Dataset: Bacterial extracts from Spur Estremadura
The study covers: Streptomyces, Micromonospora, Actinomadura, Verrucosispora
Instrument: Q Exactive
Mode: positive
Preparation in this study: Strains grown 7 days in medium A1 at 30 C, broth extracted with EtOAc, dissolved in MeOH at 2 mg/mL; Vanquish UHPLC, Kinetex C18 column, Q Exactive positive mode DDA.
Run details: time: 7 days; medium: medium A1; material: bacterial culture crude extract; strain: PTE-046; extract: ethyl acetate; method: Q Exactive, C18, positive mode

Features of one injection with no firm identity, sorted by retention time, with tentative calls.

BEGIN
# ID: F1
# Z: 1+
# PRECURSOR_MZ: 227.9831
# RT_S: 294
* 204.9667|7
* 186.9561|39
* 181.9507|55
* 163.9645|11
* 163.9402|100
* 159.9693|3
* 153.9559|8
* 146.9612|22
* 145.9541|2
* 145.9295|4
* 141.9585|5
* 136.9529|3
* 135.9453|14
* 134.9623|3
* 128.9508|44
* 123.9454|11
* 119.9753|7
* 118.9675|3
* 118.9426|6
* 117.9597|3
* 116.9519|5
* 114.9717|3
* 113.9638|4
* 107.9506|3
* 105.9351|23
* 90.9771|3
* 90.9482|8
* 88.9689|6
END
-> Likely inorganic or metal-containing ion. Confidence 0.80.

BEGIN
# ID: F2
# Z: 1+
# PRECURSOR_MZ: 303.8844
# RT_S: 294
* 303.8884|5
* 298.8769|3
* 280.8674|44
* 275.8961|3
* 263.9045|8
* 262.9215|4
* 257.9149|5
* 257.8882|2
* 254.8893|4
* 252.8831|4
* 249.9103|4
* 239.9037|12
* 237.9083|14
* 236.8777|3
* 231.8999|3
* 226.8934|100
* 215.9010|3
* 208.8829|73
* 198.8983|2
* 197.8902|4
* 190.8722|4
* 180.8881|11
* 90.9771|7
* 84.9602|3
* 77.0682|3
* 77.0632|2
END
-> Likely inorganic or metal-containing ion. Confidence 0.80.

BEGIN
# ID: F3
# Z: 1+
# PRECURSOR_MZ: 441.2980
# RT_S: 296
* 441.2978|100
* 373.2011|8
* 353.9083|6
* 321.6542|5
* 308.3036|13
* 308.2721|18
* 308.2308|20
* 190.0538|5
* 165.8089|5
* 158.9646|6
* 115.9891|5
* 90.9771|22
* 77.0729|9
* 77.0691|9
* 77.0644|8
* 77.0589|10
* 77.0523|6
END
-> Ion formula probably C26H42NaO4+. A better scan would help confirm this.

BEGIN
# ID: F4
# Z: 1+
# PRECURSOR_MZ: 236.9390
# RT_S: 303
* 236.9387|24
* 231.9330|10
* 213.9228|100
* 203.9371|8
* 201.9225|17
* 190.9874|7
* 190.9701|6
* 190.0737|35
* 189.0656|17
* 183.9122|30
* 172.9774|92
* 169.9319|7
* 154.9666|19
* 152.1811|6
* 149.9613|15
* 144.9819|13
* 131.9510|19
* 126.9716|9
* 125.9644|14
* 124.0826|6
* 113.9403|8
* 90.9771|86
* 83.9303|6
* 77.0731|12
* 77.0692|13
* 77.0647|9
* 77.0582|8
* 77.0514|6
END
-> Likely inorganic or metal-containing ion. Confidence 0.80.

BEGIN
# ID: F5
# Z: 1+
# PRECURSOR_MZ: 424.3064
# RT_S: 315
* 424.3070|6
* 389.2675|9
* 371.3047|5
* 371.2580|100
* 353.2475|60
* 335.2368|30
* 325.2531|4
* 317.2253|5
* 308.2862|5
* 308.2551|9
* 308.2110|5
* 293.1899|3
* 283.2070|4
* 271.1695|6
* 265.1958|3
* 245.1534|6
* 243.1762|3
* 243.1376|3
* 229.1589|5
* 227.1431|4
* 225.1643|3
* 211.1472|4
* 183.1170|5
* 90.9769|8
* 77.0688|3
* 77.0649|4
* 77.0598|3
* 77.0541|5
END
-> [M+NH4]+ of C24H38O5; best candidate, uncertain: 3-alpha-7-beta-12-keto, CC(CCC(=O)O)C1CCC2C3C(O)CC4CC(O)CCC4(C)C3CC(=O)C12C. Likely class: Steroids and steroid derivatives. Confidence 0.56.
Fragment ions: 424.3070: C24H42NO5+ (precursor); 371.2580: C24H35O3+; 353.2475: C24H33O2+; 335.2368: C24H31O+; 325.2531: C23H33O+; 229.1589: C16H21O+; 183.1170: C14H15+
Structure candidates for C24H38O5 [M+NH4]+, most likely first: 3-alpha-7-beta-12-keto, CC(CCC(=O)O)C1CCC2C3C(O)CC4CC(O)CCC4(C)C3CC(=O)C12C (0.56); 7-Ketodeoxycholic acid, CC(CCC(=O)O)C1CCC2C3C(=O)CC4CC(O)CCC4(C)C3CC(O)C12C (0.09); 3beta,7alpha,12alpha-Trihydroxychol-5-en-24-oic Acid, CC(CCC(=O)O)C1CCC2C3C(O)C=C4CC(O)CCC4(C)C3CC(O)C12C (0.07); 3-Dehydrocholic acid, CC(CCC(=O)O)C1CCC2C3C(O)CC4CC(=O)CCC4(C)C3CC(O)C12C (0.04); something else (0.24)

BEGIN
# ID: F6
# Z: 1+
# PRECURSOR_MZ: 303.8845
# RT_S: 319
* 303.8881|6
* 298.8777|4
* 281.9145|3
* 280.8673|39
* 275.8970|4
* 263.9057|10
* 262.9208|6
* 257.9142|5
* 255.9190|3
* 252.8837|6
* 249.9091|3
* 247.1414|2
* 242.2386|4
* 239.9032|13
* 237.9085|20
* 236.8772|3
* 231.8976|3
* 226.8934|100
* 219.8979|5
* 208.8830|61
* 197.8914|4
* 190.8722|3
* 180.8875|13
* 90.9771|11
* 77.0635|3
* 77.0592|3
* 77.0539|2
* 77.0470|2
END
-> Likely inorganic or metal-containing ion. Confidence 0.80.

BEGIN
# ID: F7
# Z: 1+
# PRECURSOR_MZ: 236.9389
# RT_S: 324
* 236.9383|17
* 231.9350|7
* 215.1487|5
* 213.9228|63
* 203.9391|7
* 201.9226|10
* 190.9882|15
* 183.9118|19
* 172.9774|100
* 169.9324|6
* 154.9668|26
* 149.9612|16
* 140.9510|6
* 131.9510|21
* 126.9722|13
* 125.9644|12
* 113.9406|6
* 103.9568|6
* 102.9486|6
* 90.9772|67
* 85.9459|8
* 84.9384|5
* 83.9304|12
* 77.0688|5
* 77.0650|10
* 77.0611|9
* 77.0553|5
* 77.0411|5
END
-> Likely inorganic or metal-containing ion. Confidence 0.80.

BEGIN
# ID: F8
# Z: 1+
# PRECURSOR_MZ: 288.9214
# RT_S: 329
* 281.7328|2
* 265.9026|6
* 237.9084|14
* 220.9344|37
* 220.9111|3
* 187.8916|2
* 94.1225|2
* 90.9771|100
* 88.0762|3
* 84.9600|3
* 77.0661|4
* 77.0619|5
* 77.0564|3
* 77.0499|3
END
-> Likely inorganic or metal-containing ion. Confidence 0.80.

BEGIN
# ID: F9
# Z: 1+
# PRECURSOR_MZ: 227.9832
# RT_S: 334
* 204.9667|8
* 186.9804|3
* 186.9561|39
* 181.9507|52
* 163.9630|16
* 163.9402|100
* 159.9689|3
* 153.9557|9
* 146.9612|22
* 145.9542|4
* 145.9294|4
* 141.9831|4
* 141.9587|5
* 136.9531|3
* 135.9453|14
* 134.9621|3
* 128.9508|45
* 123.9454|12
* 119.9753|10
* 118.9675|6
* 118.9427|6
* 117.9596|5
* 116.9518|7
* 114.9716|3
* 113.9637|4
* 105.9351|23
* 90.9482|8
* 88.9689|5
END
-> Likely inorganic or metal-containing ion. Confidence 0.80.

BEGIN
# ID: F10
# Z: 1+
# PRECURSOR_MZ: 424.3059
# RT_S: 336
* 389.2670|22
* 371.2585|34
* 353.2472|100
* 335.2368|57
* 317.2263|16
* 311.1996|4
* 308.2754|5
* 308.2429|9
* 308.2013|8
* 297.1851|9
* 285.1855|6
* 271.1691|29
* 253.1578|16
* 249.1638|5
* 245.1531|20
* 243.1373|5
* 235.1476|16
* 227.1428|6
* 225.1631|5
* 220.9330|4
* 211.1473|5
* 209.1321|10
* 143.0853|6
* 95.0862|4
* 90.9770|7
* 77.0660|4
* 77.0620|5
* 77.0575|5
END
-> [M+NH4]+ of C24H38O5; best candidate, uncertain: 7-Ketodeoxycholic acid, CC(CCC(=O)O)C1CCC2C3C(=O)CC4CC(O)CCC4(C)C3CC(O)C12C. Likely class: Steroids and steroid derivatives. Confidence 0.64.
Fragment ions: 371.2585: C24H35O3+; 353.2472: C24H33O2+; 335.2368: C24H31O+; 308.2429: C15H34NO5+; 308.2013: C21H26NO+; 227.1428: C16H19O+; 209.1321: C16H17+; 143.0853: C11H11+
Structure candidates for C24H38O5 [M+NH4]+, most likely first: 7-Ketodeoxycholic acid, CC(CCC(=O)O)C1CCC2C3C(=O)CC4CC(O)CCC4(C)C3CC(O)C12C (0.64); something else (0.36)

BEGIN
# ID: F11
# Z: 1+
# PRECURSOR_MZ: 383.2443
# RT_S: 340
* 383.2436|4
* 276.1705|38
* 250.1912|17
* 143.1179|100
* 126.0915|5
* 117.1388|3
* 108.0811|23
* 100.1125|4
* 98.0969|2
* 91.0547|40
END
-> Likely 1-benzyl-3-[6-(benzylcarbamoylamino)hexyl]urea, O=C(NCCCCCCNC(=O)NCc1ccccc1)NCc1ccccc1 (C22H30N4O2, [M+H]+). Likely class: Benzene and substituted derivatives. Confidence 0.74.
Fragment ions: 383.2436: C22H31N4O2+ (precursor); 276.1705: C15H22N3O2+; 250.1912: C14H24N3O+; 143.1179: C7H15N2O+; 126.0915: C7H12NO+; 108.0811: C7H10N+; 91.0547: C7H7+ benzyl/tropylium
Structure candidates for C22H30N4O2 [M+H]+, most likely first: 1-benzyl-3-[6-(benzylcarbamoylamino)hexyl]urea, O=C(NCCCCCCNC(=O)NCc1ccccc1)NCc1ccccc1 (0.74); something else (0.26)

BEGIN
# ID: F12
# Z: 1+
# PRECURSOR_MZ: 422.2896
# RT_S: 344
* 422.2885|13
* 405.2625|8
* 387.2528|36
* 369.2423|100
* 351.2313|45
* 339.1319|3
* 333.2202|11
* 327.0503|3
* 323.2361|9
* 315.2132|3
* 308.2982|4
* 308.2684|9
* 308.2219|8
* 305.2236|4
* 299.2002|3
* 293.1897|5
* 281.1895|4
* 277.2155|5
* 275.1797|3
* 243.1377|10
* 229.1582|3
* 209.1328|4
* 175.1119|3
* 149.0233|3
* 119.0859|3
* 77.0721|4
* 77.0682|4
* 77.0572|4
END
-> Ion formula probably C24H40NO5+. This ion alone may not settle the call. Confidence 0.84.
Fragment ions: 422.2885: C24H40NO5+ (precursor); 387.2528: C24H35O4+; 369.2423: C24H33O3+; 351.2313: C24H31O2+; 308.2219: C18H30NO3+; 293.1897: C21H25O+

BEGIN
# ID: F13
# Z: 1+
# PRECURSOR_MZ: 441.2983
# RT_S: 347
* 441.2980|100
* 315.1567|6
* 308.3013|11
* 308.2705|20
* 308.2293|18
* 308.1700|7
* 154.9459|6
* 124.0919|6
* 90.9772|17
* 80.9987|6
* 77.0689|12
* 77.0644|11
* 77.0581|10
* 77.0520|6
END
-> Ion formula probably C26H42NaO4+. A better scan would help confirm this.

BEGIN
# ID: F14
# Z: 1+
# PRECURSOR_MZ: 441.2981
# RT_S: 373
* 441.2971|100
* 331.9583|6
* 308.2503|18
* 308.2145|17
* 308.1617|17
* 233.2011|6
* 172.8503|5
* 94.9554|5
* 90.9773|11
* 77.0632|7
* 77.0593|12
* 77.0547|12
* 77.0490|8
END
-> Ion formula probably C26H42NaO4+. A better scan would help confirm this.

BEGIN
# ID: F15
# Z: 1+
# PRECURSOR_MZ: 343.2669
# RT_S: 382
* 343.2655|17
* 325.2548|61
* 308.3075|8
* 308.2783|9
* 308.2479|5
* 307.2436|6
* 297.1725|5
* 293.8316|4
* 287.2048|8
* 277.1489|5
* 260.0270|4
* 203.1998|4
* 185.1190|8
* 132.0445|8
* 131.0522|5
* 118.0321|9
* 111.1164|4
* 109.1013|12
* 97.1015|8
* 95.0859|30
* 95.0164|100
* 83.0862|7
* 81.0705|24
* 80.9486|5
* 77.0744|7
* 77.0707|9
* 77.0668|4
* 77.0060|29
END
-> Likely formula C20H38O2S ([M+H]+, ion C20H39O2S+). Confidence 0.73.
Fragment ions: 343.2655: C20H39O2S+ (precursor); 287.2048: C16H31O2S+; 131.0522: C6H11OS+; 109.1013: C8H13+; 97.1015: C7H13+; 95.0859: C7H11+; 95.0164: C2H7O2S+; 83.0862: C6H11+; 81.0705: C6H9+; 77.0060: C2H5OS+
Structure candidates for C20H38O2S [M+H]+, most likely first: CCCCCC=CCC=CCCCCCCCCS(=O)CCO (in silico) (0.18); something else (0.82)
